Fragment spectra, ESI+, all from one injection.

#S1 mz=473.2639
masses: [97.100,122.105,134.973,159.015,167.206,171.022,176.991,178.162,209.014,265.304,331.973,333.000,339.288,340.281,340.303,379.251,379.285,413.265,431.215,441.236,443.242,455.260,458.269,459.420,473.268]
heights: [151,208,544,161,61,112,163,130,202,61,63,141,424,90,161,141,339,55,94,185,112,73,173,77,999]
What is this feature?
Tentative composition C22H43NaO7P+. This scan alone may not settle the call. It comes off at 6.7 min.

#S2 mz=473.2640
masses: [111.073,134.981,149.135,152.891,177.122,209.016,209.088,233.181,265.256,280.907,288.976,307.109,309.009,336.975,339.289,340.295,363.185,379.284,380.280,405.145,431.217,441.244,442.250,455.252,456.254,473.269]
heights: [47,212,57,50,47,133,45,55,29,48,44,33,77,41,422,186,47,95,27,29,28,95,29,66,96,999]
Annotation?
C22H43NaO7P+; most likely C22H43O7P as [M+Na]+. No structure assigned. This scan alone may not settle the call. It comes off at 6.7 min.
Annotated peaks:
  473.269 C22H43NaO7P+ (precursor)
  455.252 C22H41NaO6P+
  431.217 C19H37NaO7P+
  379.284 C21H40NaO4+
  134.981 CH5NaO4P+
Structure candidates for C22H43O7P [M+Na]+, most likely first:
  0.31 CCCCCCCCC=CCCCCCCCC(=O)OCC(O)COP(=O)(O)OC
  0.16 (2-methoxy-3-phosphonooxypropyl) (Z)-octadec-9-enoate, CCCCCCCCC=CCCCCCCCC(=O)OCC(COP(=O)(O)O)OC
  0.04 CCCCCCCCC=CCCCCCCCC(=O)OC(CO)COP(=O)(O)OC
  0.49 none of these

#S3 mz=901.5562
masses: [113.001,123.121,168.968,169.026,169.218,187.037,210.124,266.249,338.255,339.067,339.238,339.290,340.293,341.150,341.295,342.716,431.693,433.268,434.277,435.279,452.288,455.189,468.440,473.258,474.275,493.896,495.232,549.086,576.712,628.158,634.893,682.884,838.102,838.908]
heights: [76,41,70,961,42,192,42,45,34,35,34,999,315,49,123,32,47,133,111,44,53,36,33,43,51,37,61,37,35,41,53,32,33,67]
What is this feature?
Tentative composition C44H87O14P2+. Another ion of the same compound would help confirm this. It comes off at 6.7 min.
Annotated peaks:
  341.150 C17H26O5P+
  339.290 C21H39O3+
  187.037 C4H12O6P+
  169.026 C4H10O5P+
  113.001 CH6O4P+

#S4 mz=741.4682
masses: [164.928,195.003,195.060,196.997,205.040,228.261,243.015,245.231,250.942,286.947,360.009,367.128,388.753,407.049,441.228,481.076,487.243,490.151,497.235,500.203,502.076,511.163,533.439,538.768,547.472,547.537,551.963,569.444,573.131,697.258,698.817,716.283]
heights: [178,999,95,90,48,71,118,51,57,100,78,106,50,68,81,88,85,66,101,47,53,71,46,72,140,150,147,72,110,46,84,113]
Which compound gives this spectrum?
C38H71NaO10P+; most likely C38H71O10P as [M+Na]+. No structure assigned. Class: Glycerophospholipids. It comes off at 7.1 min.
Annotated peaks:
  441.228 C19H38O9P+
  196.997 C6H7NaO4P+
  195.003 C3H9NaO6P+

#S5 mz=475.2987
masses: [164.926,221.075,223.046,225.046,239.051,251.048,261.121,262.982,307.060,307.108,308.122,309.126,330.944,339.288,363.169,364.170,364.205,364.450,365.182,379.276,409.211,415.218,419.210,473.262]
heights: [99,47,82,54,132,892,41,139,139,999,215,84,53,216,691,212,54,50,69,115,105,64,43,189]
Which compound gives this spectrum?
Composition C28H44O4P+; not identified further. This scan alone may not settle the call. It comes off at 7.2 min.

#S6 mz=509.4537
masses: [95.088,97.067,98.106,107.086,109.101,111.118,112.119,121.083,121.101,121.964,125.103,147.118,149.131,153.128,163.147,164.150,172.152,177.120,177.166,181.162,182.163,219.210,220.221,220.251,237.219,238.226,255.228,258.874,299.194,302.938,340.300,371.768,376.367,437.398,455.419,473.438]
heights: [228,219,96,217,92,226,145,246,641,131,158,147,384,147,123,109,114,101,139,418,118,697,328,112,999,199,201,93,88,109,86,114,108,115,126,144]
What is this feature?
Tentative composition C32H61O4+. Some main peaks are unassigned, so the spectrum may be mixed. It comes off at 7.2 min.

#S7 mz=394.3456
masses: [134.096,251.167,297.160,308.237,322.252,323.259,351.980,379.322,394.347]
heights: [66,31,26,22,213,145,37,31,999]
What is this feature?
Tentatively DODPA, CC(C)(C)CC(C)(C)c1ccc(Nc2ccc(C(C)(C)CC(C)(C)C)cc2)cc1 (C28H43N, [M+H]+). This scan alone may not settle the call. It comes off at 9.1 min.
Annotated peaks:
  394.347 C28H44N+ (precursor)
  322.252 C23H32N+
  308.237 C22H30N+
  134.096 C9H12N+
Structure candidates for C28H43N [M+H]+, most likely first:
  0.52 DODPA, CC(C)(C)CC(C)(C)c1ccc(Nc2ccc(C(C)(C)CC(C)(C)C)cc2)cc1
  0.48 none of these

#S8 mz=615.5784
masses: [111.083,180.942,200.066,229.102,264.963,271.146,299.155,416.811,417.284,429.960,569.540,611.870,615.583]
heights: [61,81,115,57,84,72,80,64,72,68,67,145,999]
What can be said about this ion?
Composition C38H76N2NaO2+; not identified further. Another ion of the same compound would help confirm this. It comes off at 9.5 min.

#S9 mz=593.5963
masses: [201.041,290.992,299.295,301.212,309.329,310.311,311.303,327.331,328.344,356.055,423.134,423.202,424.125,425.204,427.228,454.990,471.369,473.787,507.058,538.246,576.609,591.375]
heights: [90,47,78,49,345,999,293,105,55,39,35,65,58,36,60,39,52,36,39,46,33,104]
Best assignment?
C38H77N2O2+; most likely C38H76N2O2 as [M+H]+. No structure assigned. This scan alone may not settle the call. It comes off at 9.5 min.
Annotated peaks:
  311.303 C19H39N2O+
  310.311 C20H40NO+
  299.295 C19H39O2+
Structure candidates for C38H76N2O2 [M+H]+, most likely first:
  0.24 CCCCCCCCCCCCCCCCCC(=O)NCCNC(=O)CCCCCCCCCCCCCCCCC
  0.09 CC(C)CCCCCCCCCCCCCCC(=O)NCCNC(=O)CCCCCCCCCCCCCCC(C)C
  0.67 none of these

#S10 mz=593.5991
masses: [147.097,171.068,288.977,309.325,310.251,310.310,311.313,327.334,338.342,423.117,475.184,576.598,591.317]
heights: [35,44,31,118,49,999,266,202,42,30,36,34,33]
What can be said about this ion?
Likely CCCCCCCCCCCCCCCCCC(=O)NCCNC(=O)CCCCCCCCCCCCCCCCC or a close isomer (C38H76N2O2, [M+H]+). Class: Fatty Acyls. It comes off at 9.5 min.
Annotated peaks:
  338.342 C22H44NO+
  310.310 C20H40NO+
  309.325 C20H41N2+
Structure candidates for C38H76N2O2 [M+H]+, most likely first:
  0.73 CCCCCCCCCCCCCCCCCC(=O)NCCNC(=O)CCCCCCCCCCCCCCCCC
  0.27 none of these

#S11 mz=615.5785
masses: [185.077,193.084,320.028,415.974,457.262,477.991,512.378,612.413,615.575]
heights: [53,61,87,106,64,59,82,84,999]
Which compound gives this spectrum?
Composition C38H76N2NaO2+; not identified further. Another ion of the same compound would help confirm this. It comes off at 9.5 min.

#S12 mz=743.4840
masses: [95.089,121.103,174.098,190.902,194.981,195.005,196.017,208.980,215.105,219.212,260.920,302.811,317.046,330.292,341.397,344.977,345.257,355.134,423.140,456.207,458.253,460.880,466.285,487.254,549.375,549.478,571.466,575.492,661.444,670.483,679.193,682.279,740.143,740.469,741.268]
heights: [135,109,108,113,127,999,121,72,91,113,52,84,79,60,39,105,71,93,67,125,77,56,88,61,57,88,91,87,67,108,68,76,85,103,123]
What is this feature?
Tentative composition C38H73NaO10P+. It comes off at 9.7 min.
Annotated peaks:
  549.375 C30H54NaO7+
  219.212 C16H27+
  121.103 C9H13+

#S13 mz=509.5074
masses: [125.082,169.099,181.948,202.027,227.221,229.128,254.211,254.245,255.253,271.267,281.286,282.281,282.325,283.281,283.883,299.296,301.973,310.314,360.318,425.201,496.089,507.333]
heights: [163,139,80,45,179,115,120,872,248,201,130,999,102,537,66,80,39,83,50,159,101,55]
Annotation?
Composition C32H65N2O2+; not identified further. This scan alone may not settle the call. It comes off at 9.7 min.

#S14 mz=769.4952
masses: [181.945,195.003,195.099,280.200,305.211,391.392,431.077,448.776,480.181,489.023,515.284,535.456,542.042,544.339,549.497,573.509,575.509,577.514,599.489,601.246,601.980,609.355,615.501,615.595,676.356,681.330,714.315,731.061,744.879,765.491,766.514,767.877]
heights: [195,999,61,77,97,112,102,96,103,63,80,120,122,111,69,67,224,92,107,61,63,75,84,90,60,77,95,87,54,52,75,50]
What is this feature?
Tentative composition C40H75NaO10P+. It comes off at 9.7 min.
Annotated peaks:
  609.355 C31H55NaO8P+
  575.509 C37H67O4+
  573.509 C34H69O6+
  195.099 C9H16NaO3+
  195.003 C3H9NaO6P+

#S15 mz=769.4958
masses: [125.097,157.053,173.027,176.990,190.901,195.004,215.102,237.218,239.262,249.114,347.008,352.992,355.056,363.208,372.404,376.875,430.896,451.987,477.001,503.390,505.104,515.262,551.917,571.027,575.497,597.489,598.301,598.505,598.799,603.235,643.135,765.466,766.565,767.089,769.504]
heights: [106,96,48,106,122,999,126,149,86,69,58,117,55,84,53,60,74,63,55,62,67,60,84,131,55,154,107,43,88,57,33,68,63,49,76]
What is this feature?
Tentative composition C40H75NaO10P+. It comes off at 9.8 min.
Annotated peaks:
  769.504 C40H75NaO10P+ (precursor)
  503.390 C28H56O5P+
  249.114 C14H17O4+
  237.218 C14H30NaO+
  125.097 C8H13O+

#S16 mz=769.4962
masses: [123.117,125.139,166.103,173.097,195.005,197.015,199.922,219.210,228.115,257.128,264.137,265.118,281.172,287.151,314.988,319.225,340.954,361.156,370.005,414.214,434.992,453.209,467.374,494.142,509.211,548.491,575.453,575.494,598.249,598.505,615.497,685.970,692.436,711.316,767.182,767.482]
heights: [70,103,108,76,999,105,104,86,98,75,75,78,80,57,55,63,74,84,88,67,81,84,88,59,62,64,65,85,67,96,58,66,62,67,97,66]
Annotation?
Tentative composition C40H75NaO10P+. It comes off at 9.8 min.
Annotated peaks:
  287.151 C14H23O6+
  281.172 C14H26NaO4+
  265.118 C9H23NaO5P+
  173.097 C12H13O+
  123.117 C9H15+

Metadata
Sample origin: Vibrio mediterranei and Vibrio coralliilyticus
Acquired on: maXis
This injection: treatment: coculture; setting: 20 °C; method: C18 reversed phase, ESI positive, maXis Q-TOF; material: bacterial culture
Project: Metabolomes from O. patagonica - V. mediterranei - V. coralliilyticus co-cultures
